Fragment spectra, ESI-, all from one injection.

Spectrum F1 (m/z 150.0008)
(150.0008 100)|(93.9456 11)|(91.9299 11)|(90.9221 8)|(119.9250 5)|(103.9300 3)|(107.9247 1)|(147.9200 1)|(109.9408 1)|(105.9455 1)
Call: Likely inorganic or metal-containing ion. RT 1.9 min. CE 21.5.

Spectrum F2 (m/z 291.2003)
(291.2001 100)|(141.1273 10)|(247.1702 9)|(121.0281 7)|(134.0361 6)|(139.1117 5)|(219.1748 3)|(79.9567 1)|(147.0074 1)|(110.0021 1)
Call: Tentative composition C15H31O3S-. RT 1.9 min. CE 21.5.

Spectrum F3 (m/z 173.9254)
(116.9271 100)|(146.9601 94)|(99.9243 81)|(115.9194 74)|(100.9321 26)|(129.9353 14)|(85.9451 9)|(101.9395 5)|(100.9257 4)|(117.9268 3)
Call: Likely inorganic or metal-containing ion. RT 1.9 min. CE 21.5.

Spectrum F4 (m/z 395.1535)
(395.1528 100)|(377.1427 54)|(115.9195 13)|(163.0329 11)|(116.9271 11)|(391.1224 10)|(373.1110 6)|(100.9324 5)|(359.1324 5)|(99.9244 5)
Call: Losses from the precursor: H2O to 377.1427. Tentative formulas, best first: C20H27O6S- 0.56. If right, neutral C20H28O6S, [M-H]-. Under C20H27O6S-: main product ions: 377.1427 C20H25O5S-, 359.1324 C20H23O4S-. RT 1.9 min. CE 21.5.

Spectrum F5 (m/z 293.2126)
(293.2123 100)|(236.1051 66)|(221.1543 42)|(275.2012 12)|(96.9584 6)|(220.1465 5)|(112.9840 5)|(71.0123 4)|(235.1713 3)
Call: Ion C18H29O3-, likely [M-H]- of C18H30O3; structure open. The spectrum may be mixed. RT 1.9 min. CE 21.5.

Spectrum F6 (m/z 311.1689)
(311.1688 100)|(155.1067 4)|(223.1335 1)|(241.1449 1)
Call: Tentative composition C17H27O3S-. A better scan would help confirm this. RT 1.9 min. CE 21.5.

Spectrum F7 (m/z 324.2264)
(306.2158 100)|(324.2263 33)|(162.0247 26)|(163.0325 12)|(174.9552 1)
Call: The ion is C19H31O4-. What was isolated is the M+1 isotope of that ion. RT 2.0 min. CE 21.5.

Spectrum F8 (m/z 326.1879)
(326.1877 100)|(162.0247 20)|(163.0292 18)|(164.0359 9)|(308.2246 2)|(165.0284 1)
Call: The ion is C18H29O3S-. What was isolated is the M+1 isotope of that ion. The spectrum may be mixed. RT 2.0 min. CE 21.5.

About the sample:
Source: Solanum lycopersicum
Mass spectrometer: Thermo Q Exactive Plus Orbitrap
Preparation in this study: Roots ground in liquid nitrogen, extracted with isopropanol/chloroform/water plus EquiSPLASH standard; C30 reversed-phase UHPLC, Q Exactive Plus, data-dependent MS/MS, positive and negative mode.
Sample: material: roots; method: C30 reversed phase, negative mode; treatment: control (no waterlogging); extract: isopropanol/chloroform/methanol lipid extraction; strain: Moneymaker
Data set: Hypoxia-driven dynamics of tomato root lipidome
